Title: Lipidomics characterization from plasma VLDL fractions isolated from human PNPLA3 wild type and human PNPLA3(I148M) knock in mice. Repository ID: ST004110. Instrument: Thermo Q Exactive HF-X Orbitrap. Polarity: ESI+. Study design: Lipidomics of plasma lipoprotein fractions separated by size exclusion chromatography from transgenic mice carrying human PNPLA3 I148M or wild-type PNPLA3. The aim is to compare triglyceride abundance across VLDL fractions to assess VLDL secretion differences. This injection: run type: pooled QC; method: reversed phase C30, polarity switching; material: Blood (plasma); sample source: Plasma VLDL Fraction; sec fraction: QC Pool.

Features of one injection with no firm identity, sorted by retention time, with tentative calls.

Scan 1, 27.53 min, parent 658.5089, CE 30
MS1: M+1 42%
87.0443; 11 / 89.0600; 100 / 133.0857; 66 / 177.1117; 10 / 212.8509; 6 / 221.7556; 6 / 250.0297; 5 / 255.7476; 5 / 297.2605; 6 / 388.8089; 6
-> C33H72NO11+; most likely C33H68O11 as [M+NH4]+. No structure assigned. Class: Organooxygen compounds.
Peak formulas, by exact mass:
  177.1117 C8H17O4+
  133.0857 C6H13O3+
  89.0600 C4H9O2+
  87.0443 C4H7O2+
Ranked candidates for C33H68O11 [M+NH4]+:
  0.11 C13-Alcohol-10-ethoxylate, CCCCCCCCCCCCCOCCOCCOCCOCCOCCOCCOCCOCCOCCOCCO
  0.11 CCCCCCCCCCCC(C)OCCOCCOCCOCCOCCOCCOCCOCCOCCOCCO
  0.05 CC(C)CCCCCCCCCCOCCOCCOCCOCCOCCOCCOCCOCCOCCOCCO
  0.73 none of these

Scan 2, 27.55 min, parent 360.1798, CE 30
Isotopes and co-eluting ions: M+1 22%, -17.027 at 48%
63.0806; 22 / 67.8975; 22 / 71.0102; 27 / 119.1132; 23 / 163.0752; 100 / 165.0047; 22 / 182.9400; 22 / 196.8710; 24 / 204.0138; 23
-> Best ion formula, uncertain: C20H26NO5+. This scan alone may not settle the call.

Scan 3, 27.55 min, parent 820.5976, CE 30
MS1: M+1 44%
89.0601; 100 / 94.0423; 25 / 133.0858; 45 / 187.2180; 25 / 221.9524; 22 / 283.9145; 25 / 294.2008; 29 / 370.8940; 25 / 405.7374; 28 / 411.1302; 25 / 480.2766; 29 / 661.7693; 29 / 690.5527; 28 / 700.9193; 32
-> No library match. No formula scored well. By mass alone: 133.0858 C6H13O3+, 89.0601 C4H9O2+. Commonly read as 133.0858 (polyethylene glycol unit), 89.0601 (polyethylene glycol unit), though other structures fit.

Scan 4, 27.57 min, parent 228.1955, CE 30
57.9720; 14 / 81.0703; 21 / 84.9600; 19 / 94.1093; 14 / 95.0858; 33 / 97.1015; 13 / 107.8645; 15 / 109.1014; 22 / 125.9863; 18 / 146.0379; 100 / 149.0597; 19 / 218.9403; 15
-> Best ion formula, uncertain: C13H26NO2+. Much of the strong signal is not assigned to this ion. The spectrum may be mixed.

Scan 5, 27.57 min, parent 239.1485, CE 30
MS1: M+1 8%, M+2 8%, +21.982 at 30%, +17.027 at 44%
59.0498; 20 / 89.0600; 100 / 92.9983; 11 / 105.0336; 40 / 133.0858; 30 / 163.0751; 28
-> [M+H]+ of C10H22O6; a weak lead is pentaethylene glycol, OCCOCCOCCOCCOCCO or something close to it.
Peak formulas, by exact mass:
  133.0858 C6H13O3+ (C4H10O3 lost)
  105.0336 C7H5O+ (C3H18O5 lost)
  89.0600 C4H9O2+ (C6H14O4 lost)
  59.0498 C3H7O+ (C7H16O5 lost)
Ranked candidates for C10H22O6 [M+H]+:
  0.26 pentaethylene glycol, OCCOCCOCCOCCOCCO
  0.74 none of these

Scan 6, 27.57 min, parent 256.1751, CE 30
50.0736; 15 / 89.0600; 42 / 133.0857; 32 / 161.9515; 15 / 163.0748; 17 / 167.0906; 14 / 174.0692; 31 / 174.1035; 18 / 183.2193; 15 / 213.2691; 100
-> The ion is C10H26NO6+. Another ion of the same compound would help confirm this. Much of the strong signal is not assigned to this ion. The spectrum may be mixed.

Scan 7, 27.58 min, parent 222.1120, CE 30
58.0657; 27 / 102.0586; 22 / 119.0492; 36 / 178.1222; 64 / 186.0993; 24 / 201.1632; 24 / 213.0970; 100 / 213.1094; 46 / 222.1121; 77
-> Best ion formula, uncertain: C12H16NO3+. This scan alone may not settle the call.

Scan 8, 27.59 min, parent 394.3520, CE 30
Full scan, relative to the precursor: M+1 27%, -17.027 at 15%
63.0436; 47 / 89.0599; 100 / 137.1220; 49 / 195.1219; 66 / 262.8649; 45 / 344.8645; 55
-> The ion is C21H48NO5+. This scan alone may not settle the call.

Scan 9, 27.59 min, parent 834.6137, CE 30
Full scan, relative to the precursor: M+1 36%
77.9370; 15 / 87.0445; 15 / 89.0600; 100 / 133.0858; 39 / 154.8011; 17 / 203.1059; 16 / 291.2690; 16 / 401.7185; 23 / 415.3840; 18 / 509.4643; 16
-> C41H88NO15+; most likely C41H84O15 as [M+NH4]+. No structure assigned.
Peak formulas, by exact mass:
  291.2690 C20H35O+
  133.0858 C6H13O3+
  89.0600 C4H9O2+
  87.0445 C4H7O2+
Ranked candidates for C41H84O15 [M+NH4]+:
  0.36 CCCCCCCCCCCCCOCCOCCOCCOCCOCCOCCOCCOCCOCCOCCOCCOCCOCCOCCO
  0.64 none of these

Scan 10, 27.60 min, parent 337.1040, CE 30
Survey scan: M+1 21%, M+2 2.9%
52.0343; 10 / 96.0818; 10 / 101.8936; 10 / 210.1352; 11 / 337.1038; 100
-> Best ion formula, uncertain: C18H18NaO5+. Another ion of the same compound would help confirm this.

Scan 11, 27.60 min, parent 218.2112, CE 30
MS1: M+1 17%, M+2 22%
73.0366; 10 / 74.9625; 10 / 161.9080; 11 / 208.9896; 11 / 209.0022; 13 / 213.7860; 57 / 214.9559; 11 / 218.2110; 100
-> Best ion formula, uncertain: C12H28NO2+.

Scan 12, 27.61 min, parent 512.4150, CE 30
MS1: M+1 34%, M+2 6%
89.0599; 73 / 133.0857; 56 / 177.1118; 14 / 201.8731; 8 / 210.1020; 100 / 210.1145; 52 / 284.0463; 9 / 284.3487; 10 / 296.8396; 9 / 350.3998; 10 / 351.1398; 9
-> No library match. No formula scored well. By mass alone: 133.0857 C6H13O3+, 89.0599 C4H9O2+. Commonly read as 133.0857 (polyethylene glycol unit), 89.0599 (polyethylene glycol unit), though other structures fit.

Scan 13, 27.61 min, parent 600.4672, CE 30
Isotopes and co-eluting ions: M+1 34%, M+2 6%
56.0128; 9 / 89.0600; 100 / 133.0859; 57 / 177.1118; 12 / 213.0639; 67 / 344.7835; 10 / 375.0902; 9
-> Likely Polidocanol, CCCCCCCCCCCCOCCOCCOCCOCCOCCOCCOCCOCCOCCO or a close isomer (C30H62O10, [M+NH4]+). Class: Organooxygen compounds.
Peak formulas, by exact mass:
  177.1118 C8H17O4+
  133.0859 C6H13O3+
  89.0600 C4H9O2+
Ranked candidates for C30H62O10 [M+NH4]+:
  0.78 Polidocanol, CCCCCCCCCCCCOCCOCCOCCOCCOCCOCCOCCOCCOCCO
  0.22 none of these

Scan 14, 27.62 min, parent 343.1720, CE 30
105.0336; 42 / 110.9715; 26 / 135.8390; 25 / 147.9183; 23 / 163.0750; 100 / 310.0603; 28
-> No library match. Tentative formulas, best first: C21H27O2S+ 0.23. The spectrum may be mixed.

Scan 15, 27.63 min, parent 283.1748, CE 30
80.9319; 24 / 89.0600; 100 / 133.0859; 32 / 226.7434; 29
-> Tentatively Hexaethylene glycol, OCCOCCOCCOCCOCCOCCO (C12H26O7, [M+H]+). Class: Organooxygen compounds. The spectrum may be mixed.
Peak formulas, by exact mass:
  133.0859 C6H13O3+ (C6H14O4 lost)
  89.0600 C4H9O2+ (C8H18O5 lost)
Ranked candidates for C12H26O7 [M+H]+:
  0.54 Hexaethylene glycol, OCCOCCOCCOCCOCCOCCO
  0.46 none of these

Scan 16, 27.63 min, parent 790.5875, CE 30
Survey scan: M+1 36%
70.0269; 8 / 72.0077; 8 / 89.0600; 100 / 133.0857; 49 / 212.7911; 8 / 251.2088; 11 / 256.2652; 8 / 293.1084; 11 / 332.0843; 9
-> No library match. No formula scored well. By mass alone: 133.0857 C6H13O3+, 89.0600 C4H9O2+, 72.0077 C2H2NO2+. Commonly read as 133.0857 (polyethylene glycol unit), 89.0600 (polyethylene glycol unit), though other structures fit.

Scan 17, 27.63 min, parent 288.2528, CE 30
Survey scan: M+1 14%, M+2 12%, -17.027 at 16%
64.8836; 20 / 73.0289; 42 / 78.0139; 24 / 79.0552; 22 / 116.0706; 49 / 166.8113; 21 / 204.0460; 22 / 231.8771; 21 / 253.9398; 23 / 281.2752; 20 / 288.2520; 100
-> Best ion formula, uncertain: C16H34NO3+.

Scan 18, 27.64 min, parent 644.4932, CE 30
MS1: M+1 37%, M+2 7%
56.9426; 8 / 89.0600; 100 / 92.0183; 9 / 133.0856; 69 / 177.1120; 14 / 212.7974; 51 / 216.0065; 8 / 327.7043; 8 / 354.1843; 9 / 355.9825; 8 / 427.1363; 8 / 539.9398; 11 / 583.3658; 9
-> Likely CCCCCCCCCCCCOCCOCCOCCOCCOCCOCCOCCOCCOCCOCCO or a close isomer (C32H66O11, [M+NH4]+).
Peak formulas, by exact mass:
  177.1120 C8H17O4+
  133.0856 C6H13O3+
  89.0600 C4H9O2+
Ranked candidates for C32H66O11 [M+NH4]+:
  0.72 CCCCCCCCCCCCOCCOCCOCCOCCOCCOCCOCCOCCOCCOCCO
  0.28 none of these

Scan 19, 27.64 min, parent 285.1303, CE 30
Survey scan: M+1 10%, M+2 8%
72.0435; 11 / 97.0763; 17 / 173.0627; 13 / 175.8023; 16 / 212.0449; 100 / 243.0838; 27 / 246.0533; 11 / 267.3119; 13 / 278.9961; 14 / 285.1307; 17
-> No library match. No formula scored well. Mass differences fit C3H6 to 243.0838.

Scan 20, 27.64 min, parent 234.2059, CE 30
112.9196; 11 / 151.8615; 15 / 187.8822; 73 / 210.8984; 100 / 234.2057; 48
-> Reads as inorganic or metal-containing ion. The spectrum may be mixed.

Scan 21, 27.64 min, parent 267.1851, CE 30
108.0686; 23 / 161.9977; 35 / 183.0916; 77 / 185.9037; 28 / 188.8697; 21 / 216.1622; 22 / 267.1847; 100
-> Best ion formula, uncertain: C18H23N2+. The spectrum may be mixed.
Peak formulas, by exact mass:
  267.1847 precursor
  216.1622 C14H20N2+•
  183.0916 C12H11N2+ (C6H12 lost)
  108.0686 C6H8N2+•
Ranked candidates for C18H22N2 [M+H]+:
  0.16 1-N-cyclohexyl-4-N-phenylbenzene-1,4-diamine, c1ccc(Nc2ccc(NC3CCCCC3)cc2)cc1
  0.06 CC(C)CC(C)N=C1C=CC(=Nc2ccccc2)C=C1
  0.78 none of these

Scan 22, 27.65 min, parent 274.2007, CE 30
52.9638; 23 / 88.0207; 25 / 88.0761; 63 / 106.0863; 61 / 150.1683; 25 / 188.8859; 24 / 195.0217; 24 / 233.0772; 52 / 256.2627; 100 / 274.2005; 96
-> Best ion formula, uncertain: C14H28NO4+. This spectrum alone may not be enough to confirm it. The spectrum may be mixed.

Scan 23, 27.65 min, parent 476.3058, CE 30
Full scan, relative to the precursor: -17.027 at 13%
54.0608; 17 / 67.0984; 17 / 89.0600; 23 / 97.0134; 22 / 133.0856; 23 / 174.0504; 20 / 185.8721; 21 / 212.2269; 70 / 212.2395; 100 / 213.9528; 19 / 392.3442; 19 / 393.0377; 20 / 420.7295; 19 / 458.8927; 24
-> Best ion formula, uncertain: C20H46NO11+. Much of the strong signal is not assigned to this ion.

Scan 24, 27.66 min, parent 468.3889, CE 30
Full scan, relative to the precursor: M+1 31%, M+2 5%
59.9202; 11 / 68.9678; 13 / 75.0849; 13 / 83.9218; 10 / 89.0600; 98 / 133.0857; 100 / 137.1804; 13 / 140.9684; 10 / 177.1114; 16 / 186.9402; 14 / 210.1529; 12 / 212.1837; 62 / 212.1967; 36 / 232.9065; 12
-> C24H54NO7+; most likely C24H50O7 as [M+NH4]+. No structure assigned. This scan alone may not settle the call.
Ranked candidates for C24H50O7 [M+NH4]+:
  0.42 Hexaethylene glycol monododecyl ether, CCCCCCCCCCCCOCCOCCOCCOCCOCCOCCO
  0.58 none of these

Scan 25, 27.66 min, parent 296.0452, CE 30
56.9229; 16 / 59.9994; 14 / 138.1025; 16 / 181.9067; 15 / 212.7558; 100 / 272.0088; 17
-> Reads as inorganic or metal-containing ion.

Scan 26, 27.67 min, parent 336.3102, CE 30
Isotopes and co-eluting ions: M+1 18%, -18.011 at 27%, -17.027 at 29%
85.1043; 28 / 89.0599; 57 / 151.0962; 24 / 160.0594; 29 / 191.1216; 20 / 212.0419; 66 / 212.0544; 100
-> Best ion formula, uncertain: C18H42NO4+. Another ion of the same compound would help confirm this. Much of the strong signal is not assigned to this ion.

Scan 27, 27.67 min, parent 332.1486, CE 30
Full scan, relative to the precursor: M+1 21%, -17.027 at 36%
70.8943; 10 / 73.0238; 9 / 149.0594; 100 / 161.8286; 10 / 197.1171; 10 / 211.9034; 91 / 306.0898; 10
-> Best ion formula, uncertain: C18H22NO5+.

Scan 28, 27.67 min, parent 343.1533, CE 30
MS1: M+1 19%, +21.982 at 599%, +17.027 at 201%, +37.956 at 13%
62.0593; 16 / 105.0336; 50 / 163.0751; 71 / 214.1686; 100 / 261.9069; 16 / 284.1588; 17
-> Best ion formula, uncertain: C20H23O5+. Much of the strong signal is not assigned to this ion.

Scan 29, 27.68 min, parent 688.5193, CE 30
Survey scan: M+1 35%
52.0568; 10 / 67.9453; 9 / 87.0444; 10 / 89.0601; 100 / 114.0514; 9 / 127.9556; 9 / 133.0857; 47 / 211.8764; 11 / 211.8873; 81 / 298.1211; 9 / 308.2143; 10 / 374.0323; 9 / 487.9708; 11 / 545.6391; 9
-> Best ion formula, uncertain: C34H74NO12+. This spectrum alone may not be enough to confirm it.
Peak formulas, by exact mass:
  133.0857 C6H13O3+
  89.0601 C4H9O2+
  87.0444 C4H7O2+
Ranked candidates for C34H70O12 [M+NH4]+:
  0.24 CCCCCCCCCCCCOCCOCCOCCOCCOCCOCCOCCOCCOCCOCCOCCO
  0.76 none of these
